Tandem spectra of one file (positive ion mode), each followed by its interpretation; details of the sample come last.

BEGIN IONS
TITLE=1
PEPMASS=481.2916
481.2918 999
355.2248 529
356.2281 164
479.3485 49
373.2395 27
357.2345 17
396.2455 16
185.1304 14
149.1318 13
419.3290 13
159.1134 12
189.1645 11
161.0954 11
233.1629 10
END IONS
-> Ion C28H42NaO5+, likely [M+Na]+ of C28H42O5; structure open. (p = 0.76). Retention time: 7.3 min.
Chance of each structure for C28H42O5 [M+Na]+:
0.30 Chaxine B, CC(C)C(C)C=CC(C)C1CCC2C(=CC(=O)OC3(C)CCC(O)CC3=O)C(=O)CCC21C
0.03 CC(C)C(C)C=CC(C)C1CCC2C(=CC(=O)OC3CCC(C)(O)C(=O)C3)C(=O)CCC21C
0.67 none of these

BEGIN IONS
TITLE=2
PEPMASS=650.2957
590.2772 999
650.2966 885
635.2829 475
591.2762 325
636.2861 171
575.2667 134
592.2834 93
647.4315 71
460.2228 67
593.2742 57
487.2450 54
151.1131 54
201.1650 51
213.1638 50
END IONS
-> Tentative composition C37H40N5O6+. A better scan would help confirm this. (p = 0.78). Retention time: 7.4 min.
Peak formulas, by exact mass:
650.2966: precursor
593.2742: C35H37N4O5+ loss of C2H3NO
590.2772: C35H36N5O4+ loss of C2H4O2
575.2667: C35H35N4O4+ loss of C2H5NO2
460.2228: C27H30N3O4+ loss of C10H10N2O2
213.1638: C16H21+

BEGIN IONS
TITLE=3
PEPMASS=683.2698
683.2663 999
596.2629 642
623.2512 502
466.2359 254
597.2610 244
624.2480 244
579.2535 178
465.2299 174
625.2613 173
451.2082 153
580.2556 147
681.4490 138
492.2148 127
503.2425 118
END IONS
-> Neutral losses: C2H4O2 to 623.2512. Retention time: 7.4 min.

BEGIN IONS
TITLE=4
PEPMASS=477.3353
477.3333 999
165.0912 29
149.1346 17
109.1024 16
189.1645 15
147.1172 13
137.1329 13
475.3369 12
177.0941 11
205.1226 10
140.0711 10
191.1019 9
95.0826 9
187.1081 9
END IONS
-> Tentative composition C32H45O3+. Retention time: 7.4 min.

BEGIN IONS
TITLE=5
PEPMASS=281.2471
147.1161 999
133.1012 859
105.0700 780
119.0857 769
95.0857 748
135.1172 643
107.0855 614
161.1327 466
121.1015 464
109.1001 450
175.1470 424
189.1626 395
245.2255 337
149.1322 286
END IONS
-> Tentatively the lipid FA 18:2 (C18H32O2, [M+H]+). A better scan would help confirm this. (p = 0.60). Retention time: 7.4 min.
Peak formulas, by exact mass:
245.2255: C18H29+ loss of 2 H2O
149.1322: C11H17+ loss of C7H16O2
147.1161: C11H15+ loss of C7H18O2
135.1172: C10H15+ loss of C8H18O2
119.0857: C9H11+ loss of C9H22O2
109.1001: C8H13+ loss of C10H20O2
107.0855: C8H11+ loss of C10H22O2
105.0700: C8H9+ loss of C10H24O2
95.0857: C7H11+ loss of C11H22O2

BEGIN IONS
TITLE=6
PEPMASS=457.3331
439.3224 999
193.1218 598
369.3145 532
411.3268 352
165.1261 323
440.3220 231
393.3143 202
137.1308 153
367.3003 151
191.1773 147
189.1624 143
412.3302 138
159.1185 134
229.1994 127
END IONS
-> Neutral losses: H2O to 439.3224, CH2O2 to 411.3268. Retention time: 7.5 min.

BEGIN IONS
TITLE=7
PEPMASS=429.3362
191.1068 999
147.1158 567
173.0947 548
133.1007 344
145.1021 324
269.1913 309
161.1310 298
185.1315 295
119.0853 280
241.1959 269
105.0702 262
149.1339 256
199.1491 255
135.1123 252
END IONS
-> Composition C28H45O3+; not identified further. A better scan would help confirm this. Retention time: 7.5 min.

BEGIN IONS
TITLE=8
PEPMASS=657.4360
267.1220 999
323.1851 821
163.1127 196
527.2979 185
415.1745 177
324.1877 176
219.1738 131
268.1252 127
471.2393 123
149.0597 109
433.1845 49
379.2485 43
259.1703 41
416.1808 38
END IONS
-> Tentatively CC(C)(C)c1cc(CCC(=O)OCC(CO)(CO)COC(=O)CCc2cc(C(C)(C)C)c(O)c(C(C)(C)C)c2)cc(C(C)(C)C)c1O (C39H60O8, [M+H]+). Class: Benzene and substituted derivatives. (p = 0.65). Retention time: 7.5 min.
Chance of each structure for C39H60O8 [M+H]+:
0.65 CC(C)(C)c1cc(CCC(=O)OCC(CO)(CO)COC(=O)CCc2cc(C(C)(C)C)c(O)c(C(C)(C)C)c2)cc(C(C)(C)C)c1O
0.07 CC(C)(C)c1cc(CCC(=O)OCC(C)(COC(=O)CCc2cc(C(C)(C)C)c(O)c(C(C)(C)C)c2)C(O)O)cc(C(C)(C)C)c1O
0.28 none of these
Peak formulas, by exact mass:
527.2979: C31H43O7+ loss of C8H18O
471.2393: C27H35O7+ loss of C12H26O
433.1845: C23H29O8+
415.1745: C23H27O7+
379.2485: C22H35O5+
323.1851: C18H27O5+
267.1220: C14H19O5+
259.1703: C17H23O2+
219.1738: C15H23O+
149.0597: C9H9O2+

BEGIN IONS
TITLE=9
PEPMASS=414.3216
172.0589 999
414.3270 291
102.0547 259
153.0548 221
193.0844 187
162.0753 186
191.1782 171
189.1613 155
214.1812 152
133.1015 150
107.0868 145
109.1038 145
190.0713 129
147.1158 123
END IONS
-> Tentative composition C23H44NO5+. A better scan would help confirm this. Retention time: 7.5 min.

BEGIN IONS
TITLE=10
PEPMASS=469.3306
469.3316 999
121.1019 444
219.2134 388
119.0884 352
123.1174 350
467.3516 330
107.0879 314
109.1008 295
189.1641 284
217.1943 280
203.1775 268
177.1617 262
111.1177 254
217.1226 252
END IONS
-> Composition C30H45O4+; not identified further. Retention time: 7.5 min.

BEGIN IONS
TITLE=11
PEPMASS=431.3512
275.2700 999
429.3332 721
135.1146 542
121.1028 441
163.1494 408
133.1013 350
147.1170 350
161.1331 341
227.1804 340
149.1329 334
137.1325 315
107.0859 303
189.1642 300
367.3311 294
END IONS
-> Composition C28H47O3+; not identified further. Retention time: 7.5 min.

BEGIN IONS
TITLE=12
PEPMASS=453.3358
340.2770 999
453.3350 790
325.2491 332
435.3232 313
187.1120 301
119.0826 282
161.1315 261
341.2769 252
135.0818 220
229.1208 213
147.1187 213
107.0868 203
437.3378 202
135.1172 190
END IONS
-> Composition C30H45O3+; not identified further. A better scan would help confirm this. (p = 0.98). Retention time: 7.5 min.
Peak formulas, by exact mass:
453.3350: precursor
435.3232: C30H43O2+ loss of H2O
340.2770: C24H36O+•
187.1120: C13H15O+
161.1315: C12H17+
135.1172: C10H15+

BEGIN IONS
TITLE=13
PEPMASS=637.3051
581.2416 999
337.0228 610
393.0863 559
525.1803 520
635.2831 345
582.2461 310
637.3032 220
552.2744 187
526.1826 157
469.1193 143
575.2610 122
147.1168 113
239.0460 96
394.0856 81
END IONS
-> Tentative composition C33H51O8P2+. (p = 0.58). Retention time: 7.6 min.
Chance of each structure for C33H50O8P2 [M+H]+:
0.47 CC(C)(C)c1ccc(OP2(=O)OCC3(CO2)COP(=O)(Oc2ccc(C(C)(C)C)cc2C(C)(C)C)OC3)c(C(C)(C)C)c1
0.53 none of these
Peak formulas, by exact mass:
637.3032: precursor
581.2416: C29H43O8P2+ loss of C4H8
552.2744: C29H46O6P2+•
525.1803: C25H35O8P2+ loss of C8H16
469.1193: C21H27O8P2+ loss of C12H24
393.0863: C15H23O8P2+
337.0228: C11H15O8P2+
239.0460: C11H12O4P+
147.1168: C11H15+

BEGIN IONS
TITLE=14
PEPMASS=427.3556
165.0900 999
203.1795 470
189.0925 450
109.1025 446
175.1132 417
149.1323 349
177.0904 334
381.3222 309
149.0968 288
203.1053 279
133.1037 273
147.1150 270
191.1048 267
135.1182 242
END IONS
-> Composition C29H47O2+; not identified further. Retention time: 7.6 min.

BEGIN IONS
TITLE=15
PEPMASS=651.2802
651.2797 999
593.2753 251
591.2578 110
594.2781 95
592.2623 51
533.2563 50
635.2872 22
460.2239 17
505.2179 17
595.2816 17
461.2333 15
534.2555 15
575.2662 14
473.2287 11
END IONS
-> Tentative composition C37H39N4O7+. A better scan would help confirm this. (p = 0.77). Retention time: 7.6 min.
Peak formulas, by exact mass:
651.2797: precursor
593.2753: C35H37N4O5+ loss of C2H2O2
591.2578: C35H35N4O5+ loss of C2H4O2
575.2662: C35H35N4O4+ loss of C2H4O3
533.2563: C33H33N4O3+ loss of C4H6O4
473.2287: C25H33N2O7+ loss of C12H6N2
460.2239: C27H30N3O4+ loss of C10H9NO3

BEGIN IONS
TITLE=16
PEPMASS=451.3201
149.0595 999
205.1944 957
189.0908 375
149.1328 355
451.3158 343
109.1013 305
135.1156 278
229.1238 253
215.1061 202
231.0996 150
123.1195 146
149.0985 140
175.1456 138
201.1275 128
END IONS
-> Tentative composition C30H43O3+. (p = 0.79). Retention time: 7.6 min.
Peak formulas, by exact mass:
451.3158: precursor
215.1061: C14H15O2+
205.1944: C15H25+
201.1275: C14H17O+
189.0908: C12H13O2+
149.1328: C11H17+
149.0595: C9H9O2+
109.1013: C8H13+

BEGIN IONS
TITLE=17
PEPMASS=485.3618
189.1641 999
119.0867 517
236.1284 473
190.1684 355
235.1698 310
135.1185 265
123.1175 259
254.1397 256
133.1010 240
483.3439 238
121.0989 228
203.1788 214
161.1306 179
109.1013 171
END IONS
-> Composition C31H49O4+; not identified further. Retention time: 7.6 min.

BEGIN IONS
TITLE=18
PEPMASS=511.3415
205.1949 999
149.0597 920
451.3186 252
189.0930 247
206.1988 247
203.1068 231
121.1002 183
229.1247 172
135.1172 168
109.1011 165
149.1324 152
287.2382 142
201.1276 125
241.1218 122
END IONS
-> Ion C32H47O5+, likely [M+H]+ of C32H46O5; structure open. (p = 0.81). Retention time: 7.7 min.
Peak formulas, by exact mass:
451.3186: C30H43O3+ loss of C2H4O2
287.2382: C20H31O+
241.1218: C16H17O2+
205.1949: C15H25+
203.1068: C13H15O2+
201.1276: C14H17O+
149.1324: C11H17+
149.0597: C9H9O2+
135.1172: C10H15+
109.1011: C8H13+

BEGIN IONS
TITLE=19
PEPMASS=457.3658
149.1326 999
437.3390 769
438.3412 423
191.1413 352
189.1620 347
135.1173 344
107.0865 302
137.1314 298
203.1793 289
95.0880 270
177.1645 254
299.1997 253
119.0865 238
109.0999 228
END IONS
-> Composition C30H49O3+; not identified further. A better scan would help confirm this. Retention time: 7.7 min.

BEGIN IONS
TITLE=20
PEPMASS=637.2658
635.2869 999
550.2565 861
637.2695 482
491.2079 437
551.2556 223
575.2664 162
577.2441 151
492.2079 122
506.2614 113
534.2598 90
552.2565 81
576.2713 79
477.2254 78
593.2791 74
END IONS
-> Neutral losses: C2H4O2 to 577.2441, C6H10O4 to 491.2079. Retention time: 7.8 min.

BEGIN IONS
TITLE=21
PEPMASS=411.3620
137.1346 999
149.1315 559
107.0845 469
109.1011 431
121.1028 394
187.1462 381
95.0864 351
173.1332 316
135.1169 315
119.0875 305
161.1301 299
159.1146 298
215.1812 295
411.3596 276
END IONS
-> Composition C29H47O+; not identified further. A better scan would help confirm this. Retention time: 7.8 min.

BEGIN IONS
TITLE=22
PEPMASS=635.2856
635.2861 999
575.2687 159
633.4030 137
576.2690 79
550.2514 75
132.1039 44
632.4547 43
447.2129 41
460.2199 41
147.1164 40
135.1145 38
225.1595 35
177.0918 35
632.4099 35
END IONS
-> Tentative composition C37H39N4O6+. A better scan would help confirm this. Retention time: 7.9 min.

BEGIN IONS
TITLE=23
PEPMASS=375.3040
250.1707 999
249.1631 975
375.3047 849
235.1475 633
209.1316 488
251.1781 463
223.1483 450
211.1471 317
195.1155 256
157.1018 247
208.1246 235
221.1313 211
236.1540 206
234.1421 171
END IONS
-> Tentative composition C28H39+. A better scan would help confirm this. (p = 0.76). Retention time: 8.0 min.
Peak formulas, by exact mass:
375.3047: precursor
251.1781: C19H23+ loss of C9H16
250.1707: C19H22+•
249.1631: C19H21+ loss of C9H18
235.1475: C18H19+ loss of C10H20
223.1483: C17H19+ loss of C11H20
221.1313: C17H17+ loss of C11H22
211.1471: C16H19+ loss of C12H20
209.1316: C16H17+ loss of C12H22
208.1246: C16H16+•
157.1018: C12H13+

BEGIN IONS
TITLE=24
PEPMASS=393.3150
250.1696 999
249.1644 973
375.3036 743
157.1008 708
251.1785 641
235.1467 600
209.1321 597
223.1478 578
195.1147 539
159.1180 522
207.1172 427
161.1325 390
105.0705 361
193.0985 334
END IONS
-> Tentative composition C28H41O+. (p = 0.86). Retention time: 8.0 min.
Peak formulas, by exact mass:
375.3036: C28H39+ loss of H2O
251.1785: C19H23+ loss of C9H18O
249.1644: C19H21+ loss of C9H20O
235.1467: C18H19+ loss of C10H22O
223.1478: C17H19+ loss of C11H22O
209.1321: C16H17+ loss of C12H24O
207.1172: C16H15+ loss of C12H26O
161.1325: C12H17+
157.1008: C12H13+
105.0705: C8H9+

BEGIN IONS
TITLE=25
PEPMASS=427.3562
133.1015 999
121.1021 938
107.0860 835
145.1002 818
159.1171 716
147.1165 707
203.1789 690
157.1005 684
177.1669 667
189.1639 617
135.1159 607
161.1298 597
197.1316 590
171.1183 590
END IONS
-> Tentative composition C29H47O2+. (p = 0.84). Retention time: 8.0 min.
Peak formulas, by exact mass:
203.1789: C15H23+
197.1316: C15H17+
189.1639: C14H21+
159.1171: C12H15+
157.1005: C12H13+
147.1165: C11H15+
145.1002: C11H13+
135.1159: C10H15+
107.0860: C8H11+

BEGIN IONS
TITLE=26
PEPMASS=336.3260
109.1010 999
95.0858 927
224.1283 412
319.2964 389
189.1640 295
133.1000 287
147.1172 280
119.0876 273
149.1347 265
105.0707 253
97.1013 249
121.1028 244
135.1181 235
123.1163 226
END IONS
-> Tentatively the lipid FA 22:2 amide (C22H41NO, [M+H]+). (p = 0.58). Retention time: 8.0 min.
Peak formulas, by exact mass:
147.1172: C11H15+ loss of C11H27NO
123.1163: C9H15+
109.1010: C8H13+
105.0707: C8H9+
97.1013: C7H13+
95.0858: C7H11+

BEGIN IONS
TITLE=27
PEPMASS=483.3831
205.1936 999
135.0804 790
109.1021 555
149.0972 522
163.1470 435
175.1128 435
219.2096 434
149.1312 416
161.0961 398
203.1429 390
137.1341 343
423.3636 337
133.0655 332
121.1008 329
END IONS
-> Neutral losses: C2H4O2 to 423.3636. Small ions: 135.0804 C9H11O+. Retention time: 8.1 min.

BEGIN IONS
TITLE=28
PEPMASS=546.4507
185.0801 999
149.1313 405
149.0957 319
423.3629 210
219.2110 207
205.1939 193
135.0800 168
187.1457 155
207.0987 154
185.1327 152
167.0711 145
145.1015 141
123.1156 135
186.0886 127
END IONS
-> Tentative composition C34H60NO4+. Class: Prenol lipids. (p = 0.71). Retention time: 8.1 min.
Peak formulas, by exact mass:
219.2110: C16H27+
205.1939: C15H25+
185.1327: C14H17+
185.0801: C9H13O4+
167.0711: C9H11O3+
149.0957: C10H13O+
145.1015: C11H13+
135.0800: C9H11O+

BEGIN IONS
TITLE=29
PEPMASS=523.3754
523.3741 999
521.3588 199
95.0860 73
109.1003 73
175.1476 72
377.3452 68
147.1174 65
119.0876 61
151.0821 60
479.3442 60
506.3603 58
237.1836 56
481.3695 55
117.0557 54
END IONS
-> Tentative composition C32H52NaO4+. Retention time: 8.1 min.

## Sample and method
Organism: Atta texana
Acquired on: maXis
This injection: extract: dichloromethane-methanol (2:1); setting: fungus garden layer D; material: fungus garden; method: C18 reversed phase LC, maXis Q-TOF, ESI positive
Study: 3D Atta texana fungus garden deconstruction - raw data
